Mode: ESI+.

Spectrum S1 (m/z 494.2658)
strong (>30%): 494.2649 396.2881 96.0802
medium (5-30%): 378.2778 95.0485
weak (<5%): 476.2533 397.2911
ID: Mass differences fit H3PO4 to 396.2881. Low-mass fragments fit 96.0802 C6H10N+, 95.0485 C6H7O+. tR 6.8 min.

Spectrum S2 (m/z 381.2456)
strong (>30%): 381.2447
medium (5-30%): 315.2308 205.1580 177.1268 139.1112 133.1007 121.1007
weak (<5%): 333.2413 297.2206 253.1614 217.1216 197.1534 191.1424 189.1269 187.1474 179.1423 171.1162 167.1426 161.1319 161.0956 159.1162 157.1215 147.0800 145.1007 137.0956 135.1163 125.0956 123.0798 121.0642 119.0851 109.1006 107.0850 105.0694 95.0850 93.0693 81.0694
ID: Mass differences fit CH4S to 333.2413. Tentative formulas, best first: C22H37O3S+ (100% of fragment height). Assuming C22H37O3S+: assigned ions: 333.2413 C21H33O3+, 315.2308 C21H31O2+, 297.2206 C21H29O+, 253.1614 C15H25OS+, 217.1216 C14H17O2+, 205.1580 C14H21O+, 197.1534 C12H21O2+, 191.1424 C13H19O+, 189.1269 C13H17O+, 187.1474 C14H19+, 179.1423 C12H19O+, 177.1268 C12H17O+, 171.1162 C13H15+, 167.1426 C11H19O+, 161.1319 C12H17+, 161.0956 C11H13O+, 159.1162 C12H15+, 157.1215 C9H17O2+, 147.0800 C10H11O+, 145.1007 C11H13+, 139.1112 C9H15O+, 137.0956 C9H13O+, 135.1163 C10H15+, 133.1007 C10H13+, 125.0956 C8H13O+, 123.0798 C8H11O+, 121.1007 C9H13+, 121.0642 C8H9O+, 119.0851 C9H11+, 109.1006 C8H13+, 107.0850 C8H11+, 105.0694 C8H9+, 95.0850 C7H11+, 93.0693 C7H9+, 81.0694 C6H9+. tR 6.9 min.

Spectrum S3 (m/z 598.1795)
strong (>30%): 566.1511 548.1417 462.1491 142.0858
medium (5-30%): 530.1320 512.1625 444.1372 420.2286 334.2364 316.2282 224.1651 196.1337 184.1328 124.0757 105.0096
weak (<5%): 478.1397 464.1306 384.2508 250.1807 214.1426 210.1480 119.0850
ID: Mass differences fit CH4O to 566.1511. Low-mass fragments fit 142.0858 C7H12NO2+. tR 6.9 min.

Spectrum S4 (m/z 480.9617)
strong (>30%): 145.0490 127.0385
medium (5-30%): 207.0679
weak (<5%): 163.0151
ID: Low-mass fragments fit 145.0490 C6H9O4+, 127.0385 C6H7O3+. tR 7.0 min.

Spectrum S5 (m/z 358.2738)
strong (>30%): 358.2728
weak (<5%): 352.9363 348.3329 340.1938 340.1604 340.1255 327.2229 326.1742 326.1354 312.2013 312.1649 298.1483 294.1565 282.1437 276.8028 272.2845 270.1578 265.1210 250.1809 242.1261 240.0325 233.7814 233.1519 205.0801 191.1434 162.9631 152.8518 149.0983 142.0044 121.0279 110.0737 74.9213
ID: Tentative composition C23H36NO2+. tR 7.0 min.

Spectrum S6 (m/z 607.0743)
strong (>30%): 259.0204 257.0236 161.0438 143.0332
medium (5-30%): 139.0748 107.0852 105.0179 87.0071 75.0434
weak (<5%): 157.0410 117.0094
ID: Low-mass fragments fit 161.0438 C6H9O5+, 143.0332 C6H7O4+, 139.0748 C8H11O2+, 107.0852 C8H11+, 105.0179 C3H5O4+, 87.0071 C3H3O3+, 75.0434 C3H7O2+. tR 7.0 min.

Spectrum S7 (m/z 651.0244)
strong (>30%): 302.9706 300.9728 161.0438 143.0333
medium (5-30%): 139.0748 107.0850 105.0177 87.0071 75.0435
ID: Low-mass fragments fit 161.0438 C6H9O5+, 143.0333 C6H7O4+, 139.0748 C8H11O2+, 107.0850 C8H11+, 105.0177 C3H5O4+, 87.0071 C3H3O3+, 75.0435 C3H7O2+. tR 7.0 min.

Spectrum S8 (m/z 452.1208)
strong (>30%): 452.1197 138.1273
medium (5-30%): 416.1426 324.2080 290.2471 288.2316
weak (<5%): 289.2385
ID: Mass differences fit HCl to 416.1426. Low-mass fragments fit 138.1273 C9H16N+. tR 7.0 min.

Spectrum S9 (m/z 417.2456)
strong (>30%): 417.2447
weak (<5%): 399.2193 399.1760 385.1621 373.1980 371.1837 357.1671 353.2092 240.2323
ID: Ion formula C19H38NaO8+; adduct and structure open. This scan alone may not settle the call. tR 7.1 min.

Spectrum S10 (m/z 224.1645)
strong (>30%): 224.1637 [C13H22NO2+ precursor] 206.1533 [C13H20NO+ loss of H2O]
weak (<5%): 164.1063 [C10H14NO+ loss of C3H8O] 97.0710
ID: Ion C13H22NO2+, likely [M+H]+ of C13H21NO2; structure open. tR 7.1 min.

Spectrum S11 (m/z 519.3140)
strong (>30%): 519.3138 [C24H48NaO10+ precursor]
medium (5-30%): 447.2916 [C21H44NaO8+ loss of C3H4O2]
weak (<5%): 501.3781 500.3711 487.1872 448.2933 445.3491 444.3441 127.0380
ID: [M+Na]+ of C24H48O10; best candidate, uncertain: CCCCCCCOCCOCCOCCOCCOCCOCCOCCOCCC(=O)O. tR 7.2 min.
Candidates for C24H48O10 [M+Na]+, with the chance of each: CCCCCCCOCCOCCOCCOCCOCCOCCOCCOCCC(=O)O (67%); CC(O)COC(C)COC(C)COC(C)COC(C)COC(C)COC(C)COCCC(=O)O (5%); other (28%)

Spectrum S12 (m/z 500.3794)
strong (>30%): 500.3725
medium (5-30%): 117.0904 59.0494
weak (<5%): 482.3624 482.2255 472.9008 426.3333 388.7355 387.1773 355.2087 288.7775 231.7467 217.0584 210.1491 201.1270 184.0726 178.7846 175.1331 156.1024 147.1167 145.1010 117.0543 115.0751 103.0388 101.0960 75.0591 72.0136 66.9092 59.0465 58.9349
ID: Low-mass fragments fit 147.1167 C11H15+, 145.1010 C11H13+, 117.0904 C6H13O2+, 117.0543 C5H9O3+, 115.0751 C6H11O2+, 103.0388 C4H7O3+, 101.0960 C6H13O+. tR 7.2 min.

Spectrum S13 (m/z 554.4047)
strong (>30%): 554.4034 [C31H56NO7+ precursor] 537.3963 536.3931 [C31H54NO6+ loss of H2O] 519.3859 313.2194 312.2161 [C17H30NO4+]
medium (5-30%): 538.3997 518.3828 [C31H52NO5+ loss of 2 H2O] 501.3745 481.3697 480.3677 [C28H50NO5+ loss of C3H6O2] 463.3602 [C25H51O7+ loss of C6H5N] 462.3571 [C28H48NO4+ loss of C3H8O3] 445.3484 444.3446 [C28H46NO3+] 324.2523 [C19H34NO3+] 295.2087 294.2058 [C17H28NO3+] 285.2251 284.2217 [C16H30NO3+] 266.2097 [C16H28NO2+] 238.1797 [C14H24NO2+] 156.1014 [C8H14NO2+]
weak (<5%): 520.3888 500.3701 [C31H50NO4+ loss of 3 H2O] 325.2577 253.1785 240.1590 [C13H22NO3+] 239.1844 157.1051
ID: Ion C31H56NO7+, likely [M+H]+ of C31H55NO7; structure open. tR 7.2 min.

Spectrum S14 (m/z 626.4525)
strong (>30%): 626.4503 [C37H60N3O5+ precursor]
medium (5-30%): 609.4421 608.4399 [C37H58N3O4+ loss of H2O]
weak (<5%): 318.2051 290.2091 274.2148 [C18H28NO+] 272.2015 257.1895 [C18H25O+] 150.1271 [C10H16N+]
ID: Tentative composition C37H60N3O5+. tR 7.2 min.

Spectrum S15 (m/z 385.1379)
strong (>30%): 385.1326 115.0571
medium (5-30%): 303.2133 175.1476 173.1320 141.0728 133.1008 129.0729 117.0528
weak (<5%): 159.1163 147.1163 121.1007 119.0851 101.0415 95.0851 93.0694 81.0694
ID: Low-mass fragments fit 173.1320 C13H17+, 133.1008 C10H13+. tR 7.2 min.

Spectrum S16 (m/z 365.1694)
strong (>30%): 265.0806 [C8H19NaO6P+] 125.0956 [C8H13O+]
medium (5-30%): 347.1851 333.1678 329.1772 315.1580 306.9817 305.1756 301.1797 287.1628 283.1679 273.1843 273.1480 269.1518 259.1306 255.1367 247.0707 245.1165 243.1375 231.1362 229.1225 221.0548 [C6H15NaO5P+] 220.1087 207.1372 [C13H19O2+] 207.1012 [C12H15O3+] 202.0984 179.1067 [C11H15O2+] 165.0904 [C10H13O2+] 161.0956 [C11H13O+] 146.9814 [C2H5NaO4P+] 137.0957 [C9H13O+] 123.0801 [C8H11O+] 121.1008 [C9H13+] 109.0644 [C7H9O+] 107.0851 [C8H11+] 81.0694 [C6H9+]
ID: Tentative composition C14H31NaO7P+. This scan alone may not settle the call. tR 7.3 min.
Candidates for C14H31O7P [M+Na]+, with the chance of each: bis(2-butoxyethyl) 2-hydroxyethyl phosphate, CCCCOCCOP(=O)(OCCO)OCCOCCCC (30%); other (70%)

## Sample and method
Source given for the study: environmental samples
Mass spectrometer: LTQ Orbitrap Elite
Latitude and longitude as deposited: 32.87 N, 117.26 W
Setting: pier ocean water
Extract: PPL solid-phase extraction
Method: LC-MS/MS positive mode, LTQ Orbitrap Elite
Material: seawater or river water
Data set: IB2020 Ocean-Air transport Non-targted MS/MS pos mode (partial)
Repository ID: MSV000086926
